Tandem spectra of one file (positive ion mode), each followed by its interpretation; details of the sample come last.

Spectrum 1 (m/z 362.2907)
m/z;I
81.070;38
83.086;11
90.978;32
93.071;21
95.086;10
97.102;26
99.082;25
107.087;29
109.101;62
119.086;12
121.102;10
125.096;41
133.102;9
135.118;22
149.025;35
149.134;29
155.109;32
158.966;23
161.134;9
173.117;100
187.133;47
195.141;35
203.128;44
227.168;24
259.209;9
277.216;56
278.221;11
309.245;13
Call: Likely the lipid FA 19:1;O3 (C19H36O5, [M+NH4]+). This scan alone may not settle the call. Estimated probability 0.74. Observed at 4.5 min.
Peaks: m/z 277.216 C18H29O2+; m/z 203.128 C10H19O4+; m/z 187.133 C10H19O3+; m/z 173.117 C9H17O3+; m/z 133.102 C10H13+; m/z 125.096 C8H13O+; m/z 119.086 C9H11+; m/z 109.101 C8H13+; m/z 99.082 C6H11O+; m/z 97.102 C7H13+; m/z 95.086 C7H11+; m/z 93.071 C7H9+; m/z 83.086 C6H11+; m/z 81.070 C6H9+

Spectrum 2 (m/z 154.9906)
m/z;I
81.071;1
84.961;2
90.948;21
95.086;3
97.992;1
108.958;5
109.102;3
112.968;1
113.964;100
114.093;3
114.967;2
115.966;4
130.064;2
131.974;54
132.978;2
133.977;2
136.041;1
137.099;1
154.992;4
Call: Reads as inorganic or metal-containing ion. Estimated probability 0.80. Observed at 4.5 min.

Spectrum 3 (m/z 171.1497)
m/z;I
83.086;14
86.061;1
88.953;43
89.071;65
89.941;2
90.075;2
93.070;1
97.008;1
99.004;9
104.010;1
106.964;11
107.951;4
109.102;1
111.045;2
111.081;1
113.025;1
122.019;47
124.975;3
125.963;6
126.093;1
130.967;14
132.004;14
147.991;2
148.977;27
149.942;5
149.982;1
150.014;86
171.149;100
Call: Tentative composition C9H19N2O+. This spectrum alone may not be enough to confirm it. Some main peaks are unassigned, so the spectrum may be mixed. Observed at 4.5 min.

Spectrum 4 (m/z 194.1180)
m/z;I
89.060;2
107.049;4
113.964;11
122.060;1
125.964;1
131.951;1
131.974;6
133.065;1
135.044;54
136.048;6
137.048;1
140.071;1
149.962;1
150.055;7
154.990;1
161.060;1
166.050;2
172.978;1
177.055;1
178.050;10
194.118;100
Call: Ion C11H16NO2+, likely [M+H]+ of C11H15NO2; structure open. Estimated probability 0.74. Observed at 4.5 min.
Peaks: m/z 194.118 precursor; m/z 150.055 C8H8NO2+; m/z 135.044 C8H7O2+; m/z 107.049 C7H7O+

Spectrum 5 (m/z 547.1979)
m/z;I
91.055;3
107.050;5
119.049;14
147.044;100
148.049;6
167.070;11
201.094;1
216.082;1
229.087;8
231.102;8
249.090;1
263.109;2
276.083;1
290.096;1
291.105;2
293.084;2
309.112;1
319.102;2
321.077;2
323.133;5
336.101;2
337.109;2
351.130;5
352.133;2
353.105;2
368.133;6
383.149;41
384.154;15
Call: Ion C31H31O9+, likely [M+H]+ of C31H30O9; structure open. Estimated probability 0.75. Observed at 4.5 min.
Peaks: m/z 383.149 C22H23O6+; m/z 231.102 C14H15O3+; m/z 229.087 C14H13O3+; m/z 167.070 C9H11O3+; m/z 147.044 C9H7O2+; m/z 119.049 C8H7O+

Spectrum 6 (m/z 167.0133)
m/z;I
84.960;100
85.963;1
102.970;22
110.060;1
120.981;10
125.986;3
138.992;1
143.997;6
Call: Reads as inorganic or metal-containing ion. Estimated probability 0.80. Observed at 4.5 min.

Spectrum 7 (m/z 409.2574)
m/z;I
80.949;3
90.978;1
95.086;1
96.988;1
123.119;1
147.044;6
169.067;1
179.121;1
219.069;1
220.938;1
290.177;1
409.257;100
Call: Tentative composition C23H37O6+. This scan alone may not settle the call. Observed at 4.5 min.

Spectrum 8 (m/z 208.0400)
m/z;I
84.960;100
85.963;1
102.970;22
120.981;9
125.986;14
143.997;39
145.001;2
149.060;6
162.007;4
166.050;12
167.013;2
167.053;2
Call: Reads as calcium adduct ion (CaC7H10N3O2+). Estimated probability 0.80. Observed at 4.6 min.

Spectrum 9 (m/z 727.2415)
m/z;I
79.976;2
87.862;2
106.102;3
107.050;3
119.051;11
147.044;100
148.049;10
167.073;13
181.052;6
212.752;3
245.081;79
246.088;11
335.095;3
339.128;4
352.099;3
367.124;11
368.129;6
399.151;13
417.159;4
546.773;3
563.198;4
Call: Ion C40H39O13+, likely [M+H]+ of C40H38O13; structure open. Estimated probability 0.73. Observed at 4.6 min.
Ranked candidates for C40H38O13 [M+H]+: 10% COc1cc(C2OC(c3cc(OC)c(O)c(OC)c3)C(COC(=O)C=Cc3ccc(O)cc3)C2COC(=O)C=Cc2ccc(O)cc2)cc(C=O)c1O; 90% none of these
Peaks: m/z 367.124 C14H23O11+; m/z 246.088 C14H14O4+•; m/z 245.081 C14H13O4+; m/z 147.044 C9H7O2+

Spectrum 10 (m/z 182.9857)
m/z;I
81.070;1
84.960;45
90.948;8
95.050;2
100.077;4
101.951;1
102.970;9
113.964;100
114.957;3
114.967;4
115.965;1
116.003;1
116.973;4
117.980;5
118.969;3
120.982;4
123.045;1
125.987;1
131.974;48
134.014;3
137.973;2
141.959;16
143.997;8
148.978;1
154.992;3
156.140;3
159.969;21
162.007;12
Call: Reads as inorganic or metal-containing ion. Estimated probability 0.80. Observed at 4.6 min.

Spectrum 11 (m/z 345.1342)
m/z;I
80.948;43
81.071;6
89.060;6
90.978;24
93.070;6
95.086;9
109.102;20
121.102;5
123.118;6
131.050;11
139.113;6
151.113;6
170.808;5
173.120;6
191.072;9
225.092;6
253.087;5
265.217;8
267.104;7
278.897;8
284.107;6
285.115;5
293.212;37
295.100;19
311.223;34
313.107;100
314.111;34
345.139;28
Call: The ion is C19H21O6+. This scan alone may not settle the call. Some main peaks are unassigned, so the spectrum may be mixed. Observed at 4.6 min.

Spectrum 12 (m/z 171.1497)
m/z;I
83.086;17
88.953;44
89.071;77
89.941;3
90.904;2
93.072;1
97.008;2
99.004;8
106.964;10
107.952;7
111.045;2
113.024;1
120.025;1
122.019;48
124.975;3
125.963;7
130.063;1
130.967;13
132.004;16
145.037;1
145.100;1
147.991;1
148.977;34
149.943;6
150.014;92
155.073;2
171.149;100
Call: Tentative composition C9H19N2O+. This spectrum alone may not be enough to confirm it. Some main peaks are unassigned, so the spectrum may be mixed. Observed at 4.6 min.

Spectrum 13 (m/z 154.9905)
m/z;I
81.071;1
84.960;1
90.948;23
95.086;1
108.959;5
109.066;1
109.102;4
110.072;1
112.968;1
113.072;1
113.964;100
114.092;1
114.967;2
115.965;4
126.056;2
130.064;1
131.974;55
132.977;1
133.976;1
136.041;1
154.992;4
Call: Reads as inorganic or metal-containing ion. Estimated probability 0.80. Observed at 4.6 min.

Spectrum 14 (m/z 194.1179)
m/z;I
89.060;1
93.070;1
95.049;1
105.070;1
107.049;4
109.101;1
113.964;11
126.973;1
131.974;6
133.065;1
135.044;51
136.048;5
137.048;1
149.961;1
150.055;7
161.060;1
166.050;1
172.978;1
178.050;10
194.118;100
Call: Ion C11H16NO2+, likely [M+H]+ of C11H15NO2; structure open. Estimated probability 0.74. Observed at 4.6 min.
Peaks: m/z 194.118 precursor; m/z 150.055 C8H8NO2+; m/z 135.044 C8H7O2+; m/z 107.049 C7H7O+

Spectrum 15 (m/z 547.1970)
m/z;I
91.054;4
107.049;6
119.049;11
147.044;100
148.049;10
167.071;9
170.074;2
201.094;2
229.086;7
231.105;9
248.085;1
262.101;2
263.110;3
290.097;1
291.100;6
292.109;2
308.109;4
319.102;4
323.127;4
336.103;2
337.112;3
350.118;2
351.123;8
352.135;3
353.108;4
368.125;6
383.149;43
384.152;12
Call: Ion C31H31O9+, likely [M+H]+ of C31H30O9; structure open. Estimated probability 0.75. Observed at 4.6 min.
Peaks: m/z 383.149 C22H23O6+; m/z 351.123 C21H19O5+; m/z 323.127 C20H19O4+; m/z 319.102 C13H19O9+; m/z 291.100 C19H15O3+; m/z 229.086 C14H13O3+; m/z 167.071 C9H11O3+; m/z 147.044 C9H7O2+; m/z 119.049 C8H7O+; m/z 107.049 C7H7O+; m/z 91.054 C7H7+

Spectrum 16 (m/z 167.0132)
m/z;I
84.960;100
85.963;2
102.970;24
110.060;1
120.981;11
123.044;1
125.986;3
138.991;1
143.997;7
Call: Reads as inorganic or metal-containing ion. Estimated probability 0.80. Observed at 4.6 min.

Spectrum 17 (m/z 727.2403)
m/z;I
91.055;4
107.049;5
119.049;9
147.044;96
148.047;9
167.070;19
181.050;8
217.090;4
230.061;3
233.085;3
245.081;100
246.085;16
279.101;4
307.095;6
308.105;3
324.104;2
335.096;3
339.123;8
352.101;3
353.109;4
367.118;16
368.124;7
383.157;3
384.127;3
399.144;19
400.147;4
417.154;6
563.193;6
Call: Ion C40H39O13+, likely [M+H]+ of C40H38O13; structure open. Estimated probability 0.74. Observed at 4.7 min.
Ranked candidates for C40H38O13 [M+H]+: 10% COc1cc(C2OC(c3cc(OC)c(O)c(OC)c3)C(COC(=O)C=Cc3ccc(O)cc3)C2COC(=O)C=Cc2ccc(O)cc2)cc(C=O)c1O; 90% none of these
Peaks: m/z 563.193 C31H31O10+; m/z 417.154 C22H25O8+; m/z 399.144 C22H23O7+; m/z 367.118 C21H19O6+; m/z 339.123 C20H19O5+; m/z 245.081 C14H13O4+; m/z 181.050 C9H9O4+; m/z 167.070 C9H11O3+; m/z 147.044 C9H7O2+; m/z 119.049 C8H7O+; m/z 107.049 C7H7O+

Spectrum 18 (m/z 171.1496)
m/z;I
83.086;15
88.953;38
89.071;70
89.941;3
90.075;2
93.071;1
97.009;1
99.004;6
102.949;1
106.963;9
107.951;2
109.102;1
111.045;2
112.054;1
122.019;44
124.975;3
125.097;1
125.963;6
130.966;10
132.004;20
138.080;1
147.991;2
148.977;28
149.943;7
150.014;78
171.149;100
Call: Tentative composition C9H19N2O+. This scan alone may not settle the call. Some main peaks are unassigned, so the spectrum may be mixed. Observed at 4.7 min.

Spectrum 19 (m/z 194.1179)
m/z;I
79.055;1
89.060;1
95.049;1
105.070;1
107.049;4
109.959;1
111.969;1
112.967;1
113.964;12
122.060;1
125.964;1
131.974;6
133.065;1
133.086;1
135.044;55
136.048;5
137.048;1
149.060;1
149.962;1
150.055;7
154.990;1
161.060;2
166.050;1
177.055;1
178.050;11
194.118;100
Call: Ion C11H16NO2+, likely [M+H]+ of C11H15NO2; structure open. Estimated probability 0.73. Observed at 4.7 min.
Peaks: m/z 194.118 precursor; m/z 150.055 C8H8NO2+; m/z 135.044 C8H7O2+; m/z 107.049 C7H7O+

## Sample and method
Organism: Zea mays with Bacillus subtilis
MS platform: Q-Exactive
Preparation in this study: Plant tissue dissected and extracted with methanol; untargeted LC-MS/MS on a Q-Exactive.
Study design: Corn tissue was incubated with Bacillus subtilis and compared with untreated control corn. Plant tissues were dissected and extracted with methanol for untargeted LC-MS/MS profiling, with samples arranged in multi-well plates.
Treatment: Bacillus subtilis inoculation
Extract: methanol
Material: corn plant tissue
Study: Corn-Bacillus Interaction V
Accession: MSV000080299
